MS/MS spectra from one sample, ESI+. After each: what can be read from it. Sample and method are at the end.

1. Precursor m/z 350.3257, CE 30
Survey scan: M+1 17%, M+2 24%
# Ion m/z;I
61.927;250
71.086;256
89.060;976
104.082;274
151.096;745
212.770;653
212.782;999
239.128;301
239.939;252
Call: Tentative composition C19H44NO4+. Some main peaks are unassigned, so the spectrum may be mixed. Eluted at 12.8 min.

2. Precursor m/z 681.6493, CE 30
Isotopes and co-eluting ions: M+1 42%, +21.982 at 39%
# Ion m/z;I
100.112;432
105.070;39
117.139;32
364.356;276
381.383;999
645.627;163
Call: Ion formula C42H85N2O4+; adduct and structure open. Eluted at 12.8 min.

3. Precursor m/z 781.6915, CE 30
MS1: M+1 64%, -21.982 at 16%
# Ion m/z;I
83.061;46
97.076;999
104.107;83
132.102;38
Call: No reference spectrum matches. Formula: undetermined. Low-mass fragments fit 104.107 C5H14NO+, 97.076 C5H9N2+. Eluted at 12.8 min.

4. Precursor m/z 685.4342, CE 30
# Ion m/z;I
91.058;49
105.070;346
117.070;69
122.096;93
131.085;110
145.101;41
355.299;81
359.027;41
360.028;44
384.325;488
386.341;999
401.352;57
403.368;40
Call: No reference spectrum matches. Formula: undetermined. Low-mass fragments fit 131.085 C10H11+, 122.096 C8H12N+, 117.070 C9H9+, 105.070 C8H9+. The spectrum may be mixed. Eluted at 12.8 min.

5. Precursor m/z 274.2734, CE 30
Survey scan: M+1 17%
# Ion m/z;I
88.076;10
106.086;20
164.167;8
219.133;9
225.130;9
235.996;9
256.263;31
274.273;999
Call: Ion formula C16H36NO2+; adduct and structure open. Eluted at 12.9 min.

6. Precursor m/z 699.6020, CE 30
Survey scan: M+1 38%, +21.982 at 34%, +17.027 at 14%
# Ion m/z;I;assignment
99.857;95;
105.070;927;C8H9+
117.070;144;C9H9+
122.097;494;C8H12N+
131.085;152;C10H11+
208.906;110;
212.272;95;
349.174;99;
355.298;220;
371.020;96;
382.309;155;
384.325;999;
400.320;453;
401.351;180;
417.347;292;C26H45N2O2+
438.883;104;
439.833;116;
590.936;128;
Call: Tentative composition C44H79N2O4+. Eluted at 12.9 min.
Possible structures for C44H78N2O4 [M+H]+ (probability): CCCCCCC(O)CC=CCCCCCCCC(=O)NCc1cccc(CNC(=O)CCCCCCCCCCC(O)CCCCCC)c1 (in silico) 15% | other 85%

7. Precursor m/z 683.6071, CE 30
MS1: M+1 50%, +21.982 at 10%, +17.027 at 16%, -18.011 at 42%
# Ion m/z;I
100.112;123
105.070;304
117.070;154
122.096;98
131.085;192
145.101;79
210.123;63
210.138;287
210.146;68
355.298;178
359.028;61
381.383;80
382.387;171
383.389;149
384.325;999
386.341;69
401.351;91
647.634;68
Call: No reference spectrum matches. Formula: undetermined. Low-mass fragments fit 145.101 C11H13+, 131.085 C10H11+, 122.096 C8H12N+, 117.070 C9H9+, 105.070 C8H9+, 100.112 C6H14N+. Eluted at 12.8 min.

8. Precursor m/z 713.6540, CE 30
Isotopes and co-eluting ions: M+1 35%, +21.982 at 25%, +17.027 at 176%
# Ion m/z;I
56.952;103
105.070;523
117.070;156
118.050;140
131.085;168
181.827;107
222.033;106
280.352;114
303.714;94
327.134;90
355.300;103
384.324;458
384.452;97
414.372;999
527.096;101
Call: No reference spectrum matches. Formula: undetermined. Low-mass fragments fit 131.085 C10H11+, 118.050 C4H8NO3+, 117.070 C9H9+, 105.070 C8H9+. Eluted at 12.9 min.

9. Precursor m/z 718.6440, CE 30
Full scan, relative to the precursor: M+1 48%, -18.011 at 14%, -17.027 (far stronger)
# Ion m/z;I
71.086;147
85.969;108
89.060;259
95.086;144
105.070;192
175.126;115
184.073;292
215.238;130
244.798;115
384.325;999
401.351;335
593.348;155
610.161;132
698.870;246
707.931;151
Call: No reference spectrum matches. Tentative formulas, best first: C44H84N3O4+ 0.09. Low-mass fragments fit 105.070 C8H9+, 95.086 C7H11+, 89.060 C4H9O2+. Possible markers: 89.060 (polyethylene glycol unit). Eluted at 12.9 min.

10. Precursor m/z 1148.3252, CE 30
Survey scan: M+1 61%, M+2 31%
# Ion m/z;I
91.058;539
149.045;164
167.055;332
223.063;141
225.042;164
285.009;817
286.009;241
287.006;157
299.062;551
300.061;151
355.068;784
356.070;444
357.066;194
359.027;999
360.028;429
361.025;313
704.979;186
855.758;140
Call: Likely siloxane background ion. Eluted at 12.8 min.

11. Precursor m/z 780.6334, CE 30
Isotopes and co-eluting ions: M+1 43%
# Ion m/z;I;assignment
57.033;42;C3H5O+
60.081;62;C3H10N+
67.050;46;
86.097;72;C5H12N+
97.076;130;
104.107;999;C5H14NO+
116.107;51;C6H14NO+
130.045;47;
132.102;339;C6H14NO2+
146.982;68;
161.965;63;
184.073;126;C9H12O4+•
215.811;42;
234.052;44;
363.975;45;
780.631;202;precursor
Call: Ion C46H86NO8+, likely [M]+ of C46H86NO8; structure open. Likely class: Glycerolipids. Eluted at 12.8 min.

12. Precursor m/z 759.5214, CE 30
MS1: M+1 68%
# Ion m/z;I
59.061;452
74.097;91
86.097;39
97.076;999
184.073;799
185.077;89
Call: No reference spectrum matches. Formula: undetermined. Low-mass fragments fit 97.076 C5H9N2+, 74.097 C4H12N+. Eluted at 12.8 min.

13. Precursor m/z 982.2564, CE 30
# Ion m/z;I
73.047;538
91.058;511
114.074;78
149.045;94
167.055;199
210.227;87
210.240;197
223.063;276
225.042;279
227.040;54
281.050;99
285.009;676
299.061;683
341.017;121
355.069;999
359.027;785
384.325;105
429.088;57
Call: Likely siloxane background ion. Eluted at 12.9 min.

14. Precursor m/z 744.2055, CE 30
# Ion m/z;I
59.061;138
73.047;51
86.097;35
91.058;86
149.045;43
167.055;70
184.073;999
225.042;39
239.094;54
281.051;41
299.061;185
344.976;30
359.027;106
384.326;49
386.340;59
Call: Likely siloxane background ion. The spectrum may be mixed. Eluted at 12.9 min.

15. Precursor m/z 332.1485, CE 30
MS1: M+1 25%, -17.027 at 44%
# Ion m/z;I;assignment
62.972;47;
76.022;46;
141.953;52;
149.059;999;C9H9O2+ loss of C9H13NO3
238.902;52;
240.268;85;
294.178;55;
Call: Tentative composition C18H22NO5+. Eluted at 12.8 min.

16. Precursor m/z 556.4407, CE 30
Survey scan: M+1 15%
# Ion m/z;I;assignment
89.060;999;C4H9O2+
133.086;738;C6H13O3+
161.941;69;
177.112;161;C8H17O4+
196.061;76;
283.262;136;
311.294;334;
448.495;75;
474.035;78;
Call: [M+NH4]+ of C28H58O9; a weak lead is Octaethylene glycol monododecyl ether, CCCCCCCCCCCCOCCOCCOCCOCCOCCOCCOCCOCCO or something close to it. Eluted at 12.9 min.
Possible structures for C28H58O9 [M+NH4]+ (probability): Octaethylene glycol monododecyl ether, CCCCCCCCCCCCOCCOCCOCCOCCOCCOCCOCCOCCO 43% | other 57%

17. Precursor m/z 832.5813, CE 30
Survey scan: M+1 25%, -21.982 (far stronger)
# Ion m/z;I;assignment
77.918;60;
81.070;97;C6H9+
86.097;475;C5H12N+
127.856;68;
146.981;999;C2H5NaO4P+
150.013;68;
170.900;57;
184.073;176;
289.180;65;C18H25O3+
304.232;86;
341.305;93;C21H41O3+
429.195;69;
649.516;414;
703.036;133;
Call: Probably PC 38:4, C46H84NO8P, as [M+Na]+. This ion alone may not settle the call. Eluted at 12.9 min.

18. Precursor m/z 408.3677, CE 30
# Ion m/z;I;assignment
81.019;456;CH5O4+
89.060;999;
133.086;392;
135.031;135;
195.122;429;C8H19O5+
250.177;258;
315.657;163;
324.113;154;
Call: Ion C22H50NO5+, likely [M+NH4]+ of C22H46O5; structure open. Likely class: Organooxygen compounds. The spectrum may be mixed. Eluted at 12.8 min.
Possible structures for C22H46O5 [M+NH4]+ (probability): 2-[2-[2-(2-tetradecoxyethoxy)ethoxy]ethoxy]ethanol, CCCCCCCCCCCCCCOCCOCCOCCOCCO 14% | CCCCCCCCCCCCC(C)OCCOCCOCCOCCO (in silico) 3% | other 83%

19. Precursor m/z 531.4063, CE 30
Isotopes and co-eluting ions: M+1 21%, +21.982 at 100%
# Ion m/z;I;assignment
57.070;269;C4H9+
69.070;107;C5H9+
71.086;252;C5H11+
73.029;198;C3H5O2+
85.101;264;C6H13+
95.120;90;
97.102;158;C7H13+
105.001;999;C3H5O2S+
213.927;314;
213.939;159;
412.503;86;
447.356;89;
467.151;94;
Call: [M+H]+ of C30H58O5S; probably CCCCCCCCCCCCOC(=O)CCSCCC(=O)OCCCCCCC(O)CCCCC or a near isomer. Likely class: Carboxylic acids and derivatives. Eluted at 12.8 min.
Possible structures for C30H58O5S [M+H]+ (probability): Didodecyl 3,3'-sulphinylbispropionate, CCCCCCCCCCCCOC(=O)CC[S+]([O-])CCC(=O)OCCCCCCCCCCCC 30% | CCCCCCCCCCCCOC(=O)CCSCCC(=O)OCCCCCCC(O)CCCCC 5% | CCCCCCCCCCCCOC(=O)CCSCC(O)C(=O)OCCCCCCCCCCCC 4% | CC(C)CCCCCCCCCOC(=O)CC[S+]([O-])CCC(=O)OCCCCCCCCCC(C)C (in silico) 3% | CCCCCCCCCCCCOC(=O)CCSCCC(=O)OCCCCCCCCCCCCO (in silico) 3% | other 55%

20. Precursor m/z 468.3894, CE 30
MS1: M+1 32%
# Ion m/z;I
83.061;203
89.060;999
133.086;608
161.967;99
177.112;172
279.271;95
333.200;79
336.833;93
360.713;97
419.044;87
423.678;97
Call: [M+NH4]+ of C24H50O7; a weak lead is Hexaethylene glycol monododecyl ether, CCCCCCCCCCCCOCCOCCOCCOCCOCCOCCO or something close to it. Likely class: Organooxygen compounds. Eluted at 12.8 min.
Possible structures for C24H50O7 [M+NH4]+ (probability): Hexaethylene glycol monododecyl ether, CCCCCCCCCCCCOCCOCCOCCOCCOCCOCCO 27% | other 73%

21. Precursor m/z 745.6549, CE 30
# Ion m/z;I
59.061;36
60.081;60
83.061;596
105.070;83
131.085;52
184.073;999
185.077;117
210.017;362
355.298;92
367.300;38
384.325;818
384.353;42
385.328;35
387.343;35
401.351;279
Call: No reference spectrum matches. Formula: undetermined. Low-mass fragments fit 131.085 C10H11+, 105.070 C8H9+, 83.061 C4H7N2+, 60.081 C3H10N+. Eluted at 12.8 min.

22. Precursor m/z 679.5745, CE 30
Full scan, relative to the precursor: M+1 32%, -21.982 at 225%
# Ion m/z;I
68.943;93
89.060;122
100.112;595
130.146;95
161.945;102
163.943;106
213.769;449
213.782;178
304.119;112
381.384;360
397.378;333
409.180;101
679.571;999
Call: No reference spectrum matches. Formula: undetermined. Low-mass fragments fit 100.112 C6H14N+, 89.060 C4H9O2+. Possible markers: 89.060 (polyethylene glycol unit). Eluted at 12.8 min.

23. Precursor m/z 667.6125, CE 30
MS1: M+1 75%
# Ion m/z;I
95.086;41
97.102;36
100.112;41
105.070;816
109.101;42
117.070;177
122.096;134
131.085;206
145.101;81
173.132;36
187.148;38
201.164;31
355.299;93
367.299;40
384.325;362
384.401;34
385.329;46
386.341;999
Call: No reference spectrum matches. Formula: undetermined. Low-mass fragments fit 145.101 C11H13+, 131.085 C10H11+, 122.096 C8H12N+, 117.070 C9H9+, 105.070 C8H9+. Eluted at 12.8 min.

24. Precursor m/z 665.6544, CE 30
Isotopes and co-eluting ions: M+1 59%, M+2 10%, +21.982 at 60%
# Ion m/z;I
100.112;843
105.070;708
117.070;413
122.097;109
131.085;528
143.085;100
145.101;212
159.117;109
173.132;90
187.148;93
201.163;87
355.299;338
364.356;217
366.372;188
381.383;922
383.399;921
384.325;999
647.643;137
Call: Ion C42H85N2O3+, likely [M+H]+ of C42H84N2O3; structure open. Eluted at 12.8 min.

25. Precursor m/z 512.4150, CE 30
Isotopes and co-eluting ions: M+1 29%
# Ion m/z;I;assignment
89.060;999;C4H9O2+
122.975;71;
127.859;73;
133.065;174;C9H9O+
133.086;687;C6H13O3+
153.951;76;
164.801;85;
177.112;110;C8H17O4+
Call: [M+NH4]+ of C26H54O8; a weak lead is Dodecylheptaglycol, CCCCCCCCCCCCOCCOCCOCCOCCOCCOCCOCCO or something close to it. Eluted at 12.8 min.
Possible structures for C26H54O8 [M+NH4]+ (probability): Dodecylheptaglycol, CCCCCCCCCCCCOCCOCCOCCOCCOCCOCCOCCO 33% | other 67%

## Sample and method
Mass spectrometer: Thermo Q Exactive HF-X Orbitrap
Preparation in this study: Plasma fractionated by FPLC (Superose 6); lipids extracted with MTBE/methanol/water with SPLASH internal standard; reversed-phase C30 LC-MS, Q Exactive HF-X, polarity switching, 200-1400 m/z.
Method: reversed phase C30, polarity switching
Run type: pooled QC
Sample: chromatography: Reversed phase; Thermo Accucore C30 (150 x 2.1 mm, 2.6 µm); sample source: Plasma VLDL Fraction; material: Blood (plasma)
Data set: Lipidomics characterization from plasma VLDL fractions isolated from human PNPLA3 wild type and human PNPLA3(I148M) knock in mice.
